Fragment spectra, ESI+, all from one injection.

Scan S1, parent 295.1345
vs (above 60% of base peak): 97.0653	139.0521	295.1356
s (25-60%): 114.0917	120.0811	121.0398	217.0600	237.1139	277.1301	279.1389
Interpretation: Small ions: 114.0917 C6H12NO+, 97.0653 C6H9O+. No confident formula. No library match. Retention 41 s.

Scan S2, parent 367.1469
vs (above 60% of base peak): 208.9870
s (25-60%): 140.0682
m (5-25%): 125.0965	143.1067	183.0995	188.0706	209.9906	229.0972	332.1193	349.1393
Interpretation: No confident formula. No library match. Retention 59 s.

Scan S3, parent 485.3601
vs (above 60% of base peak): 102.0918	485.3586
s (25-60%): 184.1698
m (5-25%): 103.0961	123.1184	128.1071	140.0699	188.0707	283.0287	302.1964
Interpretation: Fragment formulas: 184.1698 C11H22NO+, 102.0918 C5H12NO+. [M+H]+ of C26H48N2O6; best candidate, uncertain: CC1(C)CC(OC(=O)CCC(=O)OC2CC(C)(C)N(CCO)C(C)(C)C2)CC(C)(C)N1CCO. Retention 68 s.
Candidates for C26H48N2O6 [M+H]+, with the chance of each: CC1(C)CC(OC(=O)CCC(=O)OC2CC(C)(C)N(CCO)C(C)(C)C2)CC(C)(C)N1CCO 69% | CCON1C(C)(C)CC(OC(=O)CCC(=O)OC2CC(C)(C)N(OCC)C(C)(C)C2)CC1(C)C 4% | not listed 27%

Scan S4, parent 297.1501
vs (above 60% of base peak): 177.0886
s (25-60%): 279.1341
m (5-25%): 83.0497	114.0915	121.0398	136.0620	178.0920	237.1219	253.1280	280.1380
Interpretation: Small ions: 136.0620 C5H6N5+, 83.0497 C5H7O+. No confident formula. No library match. Retention 69 s.

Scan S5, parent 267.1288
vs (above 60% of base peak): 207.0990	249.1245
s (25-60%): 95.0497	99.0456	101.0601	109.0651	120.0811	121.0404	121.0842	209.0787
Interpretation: Small ions: 120.0811 C8H10N+. Often a marker: 120.0811 (phenylalanine immonium); isomers are possible. No confident formula. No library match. Retention 90 s.

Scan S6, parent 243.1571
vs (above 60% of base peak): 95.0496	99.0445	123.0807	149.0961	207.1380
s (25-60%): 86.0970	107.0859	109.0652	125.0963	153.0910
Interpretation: Small ions: 86.0970 C5H12N+. Often a marker: 86.0970 (leucine or isoleucine immonium); isomers are possible. No confident formula. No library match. Retention 126 s.

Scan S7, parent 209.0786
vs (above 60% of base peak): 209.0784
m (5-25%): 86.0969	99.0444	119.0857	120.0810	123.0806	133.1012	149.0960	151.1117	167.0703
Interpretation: Small ions: 99.0444 C5H7O2+. No confident formula. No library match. Retention 126 s.

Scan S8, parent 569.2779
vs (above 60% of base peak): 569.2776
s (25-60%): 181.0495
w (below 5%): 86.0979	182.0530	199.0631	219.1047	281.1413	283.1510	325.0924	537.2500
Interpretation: Best ion formula, uncertain: C23H46NaO14+. This ion alone may not settle the call. Retention 127 s.

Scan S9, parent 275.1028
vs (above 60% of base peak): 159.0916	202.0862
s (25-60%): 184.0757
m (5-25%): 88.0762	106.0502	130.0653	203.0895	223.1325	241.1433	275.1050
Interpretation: Formula candidates: C14H15N2O4+ (60% of fragment height). If right, neutral C14H14N2O4, [M+H]+. Under C14H15N2O4+: main product ions: 202.0862 C12H12NO2+, 184.0757 C12H10NO+, 159.0916 C10H11N2+, 130.0653 C9H8N+, 106.0502 C3H8NO3+, 88.0762 C4H10NO+. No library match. Retention 131 s.

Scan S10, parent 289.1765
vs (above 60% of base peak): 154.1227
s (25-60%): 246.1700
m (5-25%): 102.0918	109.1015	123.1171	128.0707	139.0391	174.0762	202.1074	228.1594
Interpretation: Mass differences fit HNCO to 246.1700. Peaks explained: 246.1700 C12H24NO4+, 202.1074 C9H16NO4+, 154.1227 C9H16NO+. Likely formula C13H24N2O5 ([M+H]+, ion C13H25N2O5+). Retention 134 s.

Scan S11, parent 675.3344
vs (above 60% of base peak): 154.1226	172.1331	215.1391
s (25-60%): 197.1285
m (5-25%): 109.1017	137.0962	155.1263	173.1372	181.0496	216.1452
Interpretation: Small ions: 137.0962 C9H13O+, 109.1017 C8H13+. No confident formula. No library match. Retention 135 s.

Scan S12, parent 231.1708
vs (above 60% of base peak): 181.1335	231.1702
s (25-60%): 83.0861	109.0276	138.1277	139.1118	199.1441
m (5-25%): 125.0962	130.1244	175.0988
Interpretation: Mass differences fit CH4O to 199.1441. Best ion formula, uncertain: C11H23N2O3+. This scan alone may not settle the call. Retention 184 s.

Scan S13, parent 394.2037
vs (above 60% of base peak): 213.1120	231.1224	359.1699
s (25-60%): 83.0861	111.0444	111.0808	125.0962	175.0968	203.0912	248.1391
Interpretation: Small ions: 111.0808 C7H11O+, 111.0444 C6H7O2+, 83.0861 C6H11+. No confident formula. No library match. Retention 186 s.

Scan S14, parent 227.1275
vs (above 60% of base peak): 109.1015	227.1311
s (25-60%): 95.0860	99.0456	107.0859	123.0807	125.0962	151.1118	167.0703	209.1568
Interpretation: Mass differences fit C5H8O4 to 95.0860. Formula candidates: C12H19O4+ (65% of fragment height). If right, neutral C12H18O4, [M+H]+. Under C12H19O4+: peaks explained: 167.0703 C9H11O3+, 151.1118 C10H15O+, 109.1015 C8H13+. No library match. Retention 231 s.

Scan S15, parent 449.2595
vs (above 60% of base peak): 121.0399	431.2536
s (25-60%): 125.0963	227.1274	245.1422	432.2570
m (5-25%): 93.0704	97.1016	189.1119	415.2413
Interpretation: Small ions: 97.1016 C7H13+, 93.0704 C7H9+. No confident formula. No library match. Retention 270 s.

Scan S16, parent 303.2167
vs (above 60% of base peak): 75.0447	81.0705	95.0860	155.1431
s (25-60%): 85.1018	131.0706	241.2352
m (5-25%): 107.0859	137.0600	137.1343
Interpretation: Fragments: 155.1431 C10H19O+, 95.0860 C7H11+, 75.0447 C3H7O2+. Best ion formula, uncertain: C16H31O5+. Retention 273 s.

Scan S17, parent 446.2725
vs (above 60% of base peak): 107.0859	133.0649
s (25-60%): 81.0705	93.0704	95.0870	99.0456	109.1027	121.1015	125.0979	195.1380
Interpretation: Best ion formula, uncertain: C22H40NO8+. This scan alone may not settle the call. Some main peaks are unassigned, so the spectrum may be mixed. Retention 286 s.

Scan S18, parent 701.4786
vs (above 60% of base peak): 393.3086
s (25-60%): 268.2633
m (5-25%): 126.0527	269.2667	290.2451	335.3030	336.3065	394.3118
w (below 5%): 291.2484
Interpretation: Best ion formula, uncertain: C33H69N2O13+. This ion alone may not settle the call. Retention 293 s.

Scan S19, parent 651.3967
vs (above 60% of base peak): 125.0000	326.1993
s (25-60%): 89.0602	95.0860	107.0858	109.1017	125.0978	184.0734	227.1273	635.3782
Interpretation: The ion at 326.1993 would be the monomer if this is a proton-bound dimer. Small ions: 107.0858 C8H11+, 95.0860 C7H11+, 89.0602 C4H9O2+. Often a marker: 89.0602 (polyethylene glycol unit); isomers are possible. No confident formula. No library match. Retention 295 s.

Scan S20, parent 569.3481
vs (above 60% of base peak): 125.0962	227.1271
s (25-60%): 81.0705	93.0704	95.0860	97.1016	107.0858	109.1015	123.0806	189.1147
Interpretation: Small ions: 107.0858 C8H11+, 97.1016 C7H13+, 95.0860 C7H11+. No confident formula. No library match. Retention 298 s.

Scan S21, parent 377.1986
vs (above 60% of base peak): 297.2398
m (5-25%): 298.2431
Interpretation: Likely formula C16H34O6S ([M+Na]+, ion C16H34NaO6S+). Retention 318 s.
Candidates for C16H34O6S [M+Na]+, with the chance of each: 2-(2-dodecoxyethoxy)ethyl hydrogen sulfate, CCCCCCCCCCCCOCCOCCOS(=O)(=O)O 46% | not listed 54%

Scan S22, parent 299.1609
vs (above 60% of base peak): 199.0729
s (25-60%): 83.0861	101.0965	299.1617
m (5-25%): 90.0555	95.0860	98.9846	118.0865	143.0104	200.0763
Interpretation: Peaks explained: 199.0729 C6H16O5P+, 143.0104 C2H8O5P+, 101.0965 C6H13O+, 98.9846 H4O4P+, 95.0860 C7H11+, 83.0861 C6H11+. [M+H]+ of C12H27O6P; probably Bis(2-butoxyethyl) hydrogen phosphate, CCCCOCCOP(=O)(O)OCCOCCCC or a near isomer. Retention 320 s.
Candidates for C12H27O6P [M+H]+, with the chance of each: Bis(2-butoxyethyl) hydrogen phosphate, CCCCOCCOP(=O)(O)OCCOCCCC 38% | not listed 62%

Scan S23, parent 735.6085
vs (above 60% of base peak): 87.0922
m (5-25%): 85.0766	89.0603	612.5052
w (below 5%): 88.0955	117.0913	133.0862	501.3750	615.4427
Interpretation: Small ions: 89.0603 C4H9O2+, 87.0922 C4H11N2+, 85.0766 C4H9N2+. No confident formula. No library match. Retention 369 s.

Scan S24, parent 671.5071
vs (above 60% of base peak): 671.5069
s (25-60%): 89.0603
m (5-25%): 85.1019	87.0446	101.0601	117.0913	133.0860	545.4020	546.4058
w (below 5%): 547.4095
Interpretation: Small ions: 133.0860 C6H13O3+, 101.0601 C5H9O2+, 89.0603 C4H9O2+. Often a marker: 133.0860 (polyethylene glycol unit), 89.0603 (polyethylene glycol unit); isomers are possible. No confident formula. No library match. Retention 370 s.

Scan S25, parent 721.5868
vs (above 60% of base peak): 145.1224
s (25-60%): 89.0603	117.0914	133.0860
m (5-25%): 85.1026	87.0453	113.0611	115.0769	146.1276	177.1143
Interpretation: Small ions: 145.1224 C8H17O2+, 133.0860 C6H13O3+, 89.0603 C4H9O2+. Often a marker: 133.0860 (polyethylene glycol unit), 89.0603 (polyethylene glycol unit); isomers are possible. No confident formula. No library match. Retention 388 s.

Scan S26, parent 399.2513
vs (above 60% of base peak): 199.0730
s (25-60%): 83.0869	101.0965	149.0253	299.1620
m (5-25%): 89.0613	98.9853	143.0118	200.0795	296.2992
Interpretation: [M+H]+ of C18H39O7P, probably Tri(butoxyethyl)phosphate, CCCCOCCOP(=O)(OCCOCCCC)OCCOCCCC. Class: Organic phosphoric acids and derivatives. This scan alone may not settle the call. Retention 406 s.
Candidates for C18H39O7P [M+H]+, with the chance of each: Tri(butoxyethyl)phosphate, CCCCOCCOP(=O)(OCCOCCCC)OCCOCCCC 88% | not listed 12%

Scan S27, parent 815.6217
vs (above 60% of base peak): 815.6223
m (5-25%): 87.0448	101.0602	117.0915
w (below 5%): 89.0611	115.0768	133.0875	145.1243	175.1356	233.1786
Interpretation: Small ions: 117.0915 C6H13O2+, 101.0602 C5H9O2+, 87.0448 C4H7O2+. No confident formula. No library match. Retention 411 s.

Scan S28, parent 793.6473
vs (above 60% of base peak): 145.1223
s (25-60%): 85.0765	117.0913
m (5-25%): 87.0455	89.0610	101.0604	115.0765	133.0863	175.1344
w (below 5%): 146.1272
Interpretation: Small ions: 117.0913 C6H13O2+, 101.0604 C5H9O2+, 85.0765 C4H9N2+. No confident formula. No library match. Retention 412 s.

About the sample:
Listed for the study as a whole: Homo sapiens, environmental samples
MS platform: Orbitrap (Q-Exactive)
Preparation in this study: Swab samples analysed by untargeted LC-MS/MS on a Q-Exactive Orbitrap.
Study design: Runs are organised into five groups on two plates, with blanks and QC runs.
Material: swab
